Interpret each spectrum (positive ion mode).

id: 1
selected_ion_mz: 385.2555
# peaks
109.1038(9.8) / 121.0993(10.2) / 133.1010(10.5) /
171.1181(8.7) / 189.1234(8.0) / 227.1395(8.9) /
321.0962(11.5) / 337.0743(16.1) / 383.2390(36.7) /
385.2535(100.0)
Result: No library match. No formula scored well. By mass alone: 133.1010 C10H13+. Observed at 4.5 min.

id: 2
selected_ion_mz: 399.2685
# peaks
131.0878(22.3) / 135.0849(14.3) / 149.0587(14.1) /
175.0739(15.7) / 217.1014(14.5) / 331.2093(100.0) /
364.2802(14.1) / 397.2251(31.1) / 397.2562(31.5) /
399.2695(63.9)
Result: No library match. No formula scored well. Observed at 4.4 min.

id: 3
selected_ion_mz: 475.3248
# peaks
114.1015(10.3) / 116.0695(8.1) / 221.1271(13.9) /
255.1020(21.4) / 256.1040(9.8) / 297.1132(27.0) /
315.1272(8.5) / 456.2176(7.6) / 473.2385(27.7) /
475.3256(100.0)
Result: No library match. No formula scored well. By mass alone: 116.0695 C5H10NO2+, 114.1015 C5H12N3+. Observed at 3.4 min.

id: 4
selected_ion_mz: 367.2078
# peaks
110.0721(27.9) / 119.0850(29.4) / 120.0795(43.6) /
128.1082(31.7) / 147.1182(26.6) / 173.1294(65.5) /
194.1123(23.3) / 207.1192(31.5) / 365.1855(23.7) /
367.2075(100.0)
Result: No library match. No formula scored well. By mass alone: 128.1082 C7H14NO+. Observed at 3.3 min.

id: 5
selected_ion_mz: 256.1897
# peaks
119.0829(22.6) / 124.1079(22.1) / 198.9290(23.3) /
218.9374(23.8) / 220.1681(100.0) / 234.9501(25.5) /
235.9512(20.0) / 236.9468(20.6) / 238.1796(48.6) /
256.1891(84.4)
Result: Tentative composition C14H26NO3+. Some main peaks are unassigned, so the spectrum may be mixed. Observed at 2.4 min.

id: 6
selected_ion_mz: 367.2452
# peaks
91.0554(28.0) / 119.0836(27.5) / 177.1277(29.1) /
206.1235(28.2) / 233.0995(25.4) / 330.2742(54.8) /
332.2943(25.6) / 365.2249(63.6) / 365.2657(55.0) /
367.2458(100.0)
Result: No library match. No formula scored well. By mass alone: 91.0554 C7H7+. Often a marker: 91.0554 (benzyl or tropylium); isomers are possible. Observed at 5.3 min.

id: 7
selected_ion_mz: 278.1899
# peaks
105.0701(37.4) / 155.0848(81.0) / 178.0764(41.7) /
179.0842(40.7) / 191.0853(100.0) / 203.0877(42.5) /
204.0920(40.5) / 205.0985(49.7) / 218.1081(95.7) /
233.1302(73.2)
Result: The ion is C20H24N+. Some main peaks are unassigned, so the spectrum may be mixed. Observed at 4.6 min.

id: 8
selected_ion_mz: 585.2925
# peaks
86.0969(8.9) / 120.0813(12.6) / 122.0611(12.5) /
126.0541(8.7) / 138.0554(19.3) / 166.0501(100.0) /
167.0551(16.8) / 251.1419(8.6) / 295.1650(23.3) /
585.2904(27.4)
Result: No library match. No formula scored well. By mass alone: 122.0611 C7H8NO+, 120.0813 C8H10N+, 86.0969 C5H12N+. Observed at 3.8 min.

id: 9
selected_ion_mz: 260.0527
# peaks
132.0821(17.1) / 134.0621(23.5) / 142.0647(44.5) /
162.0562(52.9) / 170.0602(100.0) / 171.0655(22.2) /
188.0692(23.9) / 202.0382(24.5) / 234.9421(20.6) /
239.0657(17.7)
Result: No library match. No formula scored well. By mass alone: 132.0821 C9H10N+. Observed at 1.5 min.

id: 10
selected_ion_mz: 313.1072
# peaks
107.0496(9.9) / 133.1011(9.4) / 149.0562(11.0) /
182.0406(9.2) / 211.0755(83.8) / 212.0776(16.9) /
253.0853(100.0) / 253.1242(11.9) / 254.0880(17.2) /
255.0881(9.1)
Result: C18H17O5+; most likely C18H16O5 as [M+H]+. No structure assigned. Observed at 4.2 min.
Peak assignments: 107.0496: C7H7O+; 133.1011: C10H13+ loss of C8H4O5; 211.0755: C14H11O2+ loss of C4H6O3; 253.0853: C16H13O3+ loss of C2H4O2

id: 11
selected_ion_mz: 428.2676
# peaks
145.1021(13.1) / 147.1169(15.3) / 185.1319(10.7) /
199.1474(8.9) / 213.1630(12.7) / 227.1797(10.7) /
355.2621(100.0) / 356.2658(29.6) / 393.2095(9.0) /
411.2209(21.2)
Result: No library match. No formula scored well. By mass alone: 147.1169 C11H15+, 145.1021 C11H13+. Observed at 5.3 min.

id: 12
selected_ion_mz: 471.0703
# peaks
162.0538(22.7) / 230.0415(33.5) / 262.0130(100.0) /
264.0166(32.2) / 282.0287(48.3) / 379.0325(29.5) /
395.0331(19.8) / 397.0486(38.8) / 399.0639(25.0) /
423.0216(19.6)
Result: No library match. Ranked ion formulas (unconfirmed): C18H19N2O11S+ 0.44. Observed at 1.7 min.

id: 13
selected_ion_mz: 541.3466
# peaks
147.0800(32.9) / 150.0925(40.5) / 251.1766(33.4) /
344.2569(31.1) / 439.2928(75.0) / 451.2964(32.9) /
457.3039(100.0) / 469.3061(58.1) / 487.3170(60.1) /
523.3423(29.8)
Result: C28H49N2O8+; most likely C28H48N2O8 as [M+H]+. No structure assigned. Observed at 4.8 min.
Peak assignments: 147.0800: C10H11O+; 150.0925: C9H12NO+; 251.1766: C14H23N2O2+; 344.2569: C22H34NO2+ loss of C6H15NO6; 451.2964: C28H39N2O3+ loss of H10O5; 457.3039: C27H41N2O4+ loss of CH8O4; 469.3061: C28H41N2O4+ loss of H8O4; 487.3170: C28H43N2O5+ loss of 3 H2O

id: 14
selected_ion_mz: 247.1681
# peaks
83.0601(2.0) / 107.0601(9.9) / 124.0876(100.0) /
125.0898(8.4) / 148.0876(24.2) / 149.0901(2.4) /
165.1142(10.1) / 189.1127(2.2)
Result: Tentative composition C12H19N6+. Observed at 0.5 min.
Peak assignments: 107.0601: C6H7N2+ loss of C6H12N4; 124.0876: C6H10N3+ loss of C6H9N3; 148.0876: C8H10N3+ loss of C4H9N3; 165.1142: C8H13N4+ loss of C4H6N2

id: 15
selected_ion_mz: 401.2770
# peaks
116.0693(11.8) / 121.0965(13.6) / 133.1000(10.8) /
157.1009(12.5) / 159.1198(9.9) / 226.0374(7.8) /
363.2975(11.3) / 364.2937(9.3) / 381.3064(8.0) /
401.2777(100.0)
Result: Tentative composition C22H38N2NaO3+. Another ion of the same compound would help confirm this. Observed at 4.9 min.
Peak assignments: 116.0693: C5H10NO2+; 121.0965: C4H13N2O2+; 157.1009: C12H13+; 401.2777: C22H38N2NaO3+ precursor

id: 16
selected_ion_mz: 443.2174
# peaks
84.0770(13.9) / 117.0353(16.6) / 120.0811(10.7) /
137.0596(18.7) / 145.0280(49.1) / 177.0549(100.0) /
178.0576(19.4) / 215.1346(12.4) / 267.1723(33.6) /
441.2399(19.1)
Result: Tentative composition C24H31N2O6+. Observed at 4.0 min.
Peak assignments: 120.0811: C8H10N+; 137.0596: C8H9O2+; 145.0280: C9H5O2+; 177.0549: C10H9O3+

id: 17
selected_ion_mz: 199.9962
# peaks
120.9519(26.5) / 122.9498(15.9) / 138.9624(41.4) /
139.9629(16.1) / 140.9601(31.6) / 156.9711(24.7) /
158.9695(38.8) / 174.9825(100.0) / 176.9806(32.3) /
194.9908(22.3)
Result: Likely inorganic or metal-containing ion. This scan alone may not settle the call. Observed at 2.2 min.

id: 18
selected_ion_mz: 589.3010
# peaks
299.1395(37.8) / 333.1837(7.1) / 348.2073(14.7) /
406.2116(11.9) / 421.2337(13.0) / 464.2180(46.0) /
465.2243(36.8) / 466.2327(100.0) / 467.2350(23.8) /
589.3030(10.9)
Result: C33H41N4O6+; most likely C33H40N4O6 as [M+H]+. No structure assigned. Observed at 4.7 min.
Ranked candidates for C33H40N4O6 [M+H]+: CC=C1C(=CC2=NC(=Cc3[nH]c(CC4NC(=O)C(CC)=C4C)c(C)c3CCC(=O)O)C(CCC(=O)O)=C2C)NC(=O)C1C (in silico) (13%); other (87%)
Peak assignments: 299.1395: C17H19N2O3+; 333.1837: C23H25O2+; 348.2073: C22H26N3O+; 406.2116: C24H28N3O3+ loss of C9H13NO3; 465.2243: C28H33O6+ loss of C5H8N4; 466.2327: C26H32N3O5+ loss of C7H9NO; 589.3030: C33H41N4O6+ precursor

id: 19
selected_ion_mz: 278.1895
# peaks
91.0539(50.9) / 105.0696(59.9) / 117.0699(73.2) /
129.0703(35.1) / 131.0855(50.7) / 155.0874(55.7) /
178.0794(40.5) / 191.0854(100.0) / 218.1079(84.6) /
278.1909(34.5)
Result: The ion is C20H24N+. Observed at 5.3 min.

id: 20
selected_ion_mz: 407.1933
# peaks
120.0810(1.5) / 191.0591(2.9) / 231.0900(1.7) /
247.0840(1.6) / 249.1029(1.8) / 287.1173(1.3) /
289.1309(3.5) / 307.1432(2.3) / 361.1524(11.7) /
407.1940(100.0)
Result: Tentative composition C22H28N2NaO4+. This scan alone may not settle the call. Observed at 3.8 min.
Peak assignments: 120.0810: C8H10N+; 231.0900: C14H12N2Na+ loss of C8H16O4; 247.0840: C14H12N2NaO+ loss of C8H16O3; 249.1029: C16H13N2O+ loss of C6H15NaO3; 289.1309: C17H18N2NaO+ loss of C5H10O3; 361.1524: C20H22N2NaO3+ loss of C2H6O; 407.1940: C22H28N2NaO4+ precursor

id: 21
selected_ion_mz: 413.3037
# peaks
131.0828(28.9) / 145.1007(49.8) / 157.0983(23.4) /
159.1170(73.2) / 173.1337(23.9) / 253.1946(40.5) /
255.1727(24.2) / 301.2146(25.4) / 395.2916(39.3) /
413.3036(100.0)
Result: The ion is C27H41O3+. Observed at 5.3 min.

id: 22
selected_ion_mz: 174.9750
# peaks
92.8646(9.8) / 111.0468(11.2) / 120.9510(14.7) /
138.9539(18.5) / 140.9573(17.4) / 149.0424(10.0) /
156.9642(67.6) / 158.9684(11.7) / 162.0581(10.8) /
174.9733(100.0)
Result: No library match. No formula scored well. Neutral losses: H2O to 156.9642, 2 H2O to 138.9539. Observed at 2.0 min.

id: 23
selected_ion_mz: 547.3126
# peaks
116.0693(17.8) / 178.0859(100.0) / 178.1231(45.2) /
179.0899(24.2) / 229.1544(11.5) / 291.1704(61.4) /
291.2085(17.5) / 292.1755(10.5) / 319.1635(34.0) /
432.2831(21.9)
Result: C28H43N4O7+; most likely C28H42N4O7 as [M+H]+. No structure assigned. This scan alone may not settle the call. Observed at 4.0 min.
Peak assignments: 178.0859: C10H12NO2+; 178.1231: C11H16NO+; 229.1544: C11H21N2O3+; 291.1704: C16H23N2O3+

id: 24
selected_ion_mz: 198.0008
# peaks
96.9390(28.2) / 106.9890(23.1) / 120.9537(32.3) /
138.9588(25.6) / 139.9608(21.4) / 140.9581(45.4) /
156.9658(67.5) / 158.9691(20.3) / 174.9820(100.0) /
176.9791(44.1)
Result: Likely inorganic or metal-containing ion. This scan alone may not settle the call. Observed at 1.2 min.

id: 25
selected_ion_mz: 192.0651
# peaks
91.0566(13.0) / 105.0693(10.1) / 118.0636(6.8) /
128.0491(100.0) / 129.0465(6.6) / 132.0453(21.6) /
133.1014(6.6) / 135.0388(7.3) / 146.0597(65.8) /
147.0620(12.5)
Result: C10H10NO3+; most likely C10H9NO3 as [M+H]+. No structure assigned. This scan alone may not settle the call. Observed at 2.8 min.
Peak assignments: 105.0693: C8H9+ loss of C2HNO3; 128.0491: C9H6N+ loss of CH2O2 + H2O; 132.0453: C8H6NO+ loss of C2H4O2; 146.0597: C9H8NO+ loss of CH2O2

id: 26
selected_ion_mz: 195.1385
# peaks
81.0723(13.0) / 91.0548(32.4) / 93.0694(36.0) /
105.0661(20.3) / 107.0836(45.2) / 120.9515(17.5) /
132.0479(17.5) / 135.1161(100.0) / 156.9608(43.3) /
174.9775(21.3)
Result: C12H19O2+; most likely C12H18O2 as [M+H]+. No structure assigned. Some main peaks are unassigned, so the spectrum may be mixed. Observed at 3.0 min.

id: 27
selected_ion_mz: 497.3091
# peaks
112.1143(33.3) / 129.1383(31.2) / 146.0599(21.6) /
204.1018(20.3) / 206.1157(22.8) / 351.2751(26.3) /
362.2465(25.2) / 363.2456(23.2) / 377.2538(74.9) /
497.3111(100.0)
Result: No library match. No formula scored well. By mass alone: 129.1383 C7H17N2+. Observed at 2.5 min.

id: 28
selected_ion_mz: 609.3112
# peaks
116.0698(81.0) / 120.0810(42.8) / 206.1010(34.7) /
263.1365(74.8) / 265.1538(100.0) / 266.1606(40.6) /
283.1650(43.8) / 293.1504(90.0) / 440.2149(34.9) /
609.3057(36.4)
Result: C29H45N4O10+; most likely C29H44N4O10 as [M+H]+. No structure assigned. This scan alone may not settle the call. Observed at 3.4 min.
Peak assignments: 116.0698: C5H10NO2+; 120.0810: C8H10N+; 265.1538: C14H21N2O3+; 266.1606: C11H24NO6+; 283.1650: C14H23N2O4+; 293.1504: C15H21N2O4+; 609.3057: C29H45N4O10+ precursor

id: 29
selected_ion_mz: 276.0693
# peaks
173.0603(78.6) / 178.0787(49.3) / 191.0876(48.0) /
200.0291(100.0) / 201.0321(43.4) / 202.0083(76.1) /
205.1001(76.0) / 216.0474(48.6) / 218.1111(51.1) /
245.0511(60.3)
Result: Tentative composition C14H14NO3S+. This scan alone may not settle the call. Observed at 4.5 min.
Peak assignments: 173.0603: C11H9O2+ loss of C3H5NOS; 216.0474: C12H10NOS+ loss of C2H4O2

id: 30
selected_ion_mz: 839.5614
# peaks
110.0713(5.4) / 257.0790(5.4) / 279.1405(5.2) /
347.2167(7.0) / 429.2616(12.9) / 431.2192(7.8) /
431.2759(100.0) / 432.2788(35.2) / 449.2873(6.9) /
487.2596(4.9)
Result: Tentative composition C48H80NaO10+. Observed at 5.1 min.
Peak assignments: 347.2167: C19H32NaO4+

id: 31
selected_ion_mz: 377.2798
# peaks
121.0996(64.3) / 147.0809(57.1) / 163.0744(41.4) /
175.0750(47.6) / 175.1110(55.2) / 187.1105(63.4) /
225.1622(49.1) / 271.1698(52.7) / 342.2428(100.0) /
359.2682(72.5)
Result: Tentative composition C22H37N2O3+. Observed at 4.6 min.
Peak assignments: 147.0809: C10H11O+; 163.0744: C10H11O2+; 175.0750: C11H11O2+; 175.1110: C12H15O+; 187.1105: C13H15O+ loss of C9H22N2O2; 342.2428: C22H32NO2+ loss of H2O + NH3; 359.2682: C22H35N2O2+ loss of H2O

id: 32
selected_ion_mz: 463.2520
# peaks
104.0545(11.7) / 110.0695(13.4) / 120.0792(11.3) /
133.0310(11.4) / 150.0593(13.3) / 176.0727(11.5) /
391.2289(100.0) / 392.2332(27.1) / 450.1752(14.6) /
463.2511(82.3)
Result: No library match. No formula scored well. Observed at 3.9 min.

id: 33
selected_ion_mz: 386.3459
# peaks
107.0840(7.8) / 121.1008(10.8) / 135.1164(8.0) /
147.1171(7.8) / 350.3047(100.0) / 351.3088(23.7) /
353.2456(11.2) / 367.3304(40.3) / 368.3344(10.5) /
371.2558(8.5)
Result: Tentative composition C22H45N2O3+. The selected precursor is its M+1 isotope peak. Observed at 5.2 min.

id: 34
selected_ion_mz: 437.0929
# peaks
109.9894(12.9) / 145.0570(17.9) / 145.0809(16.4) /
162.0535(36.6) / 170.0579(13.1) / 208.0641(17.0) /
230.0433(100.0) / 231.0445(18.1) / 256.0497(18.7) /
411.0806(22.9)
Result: Tentative composition C20H18N2NaO8+. This scan alone may not settle the call. Observed at 1.8 min.
Peak assignments: 162.0535: C7H9NNaO2+; 170.0579: C9H9NNaO+

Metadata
Organism or sample type: Mus musculus
Mass spectrometer: maXis
Material: feces
Treatment stage: Post-treatment
Method: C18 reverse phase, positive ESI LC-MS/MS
Time: day after treatment: d8
Treatment: 2FL in drinking water
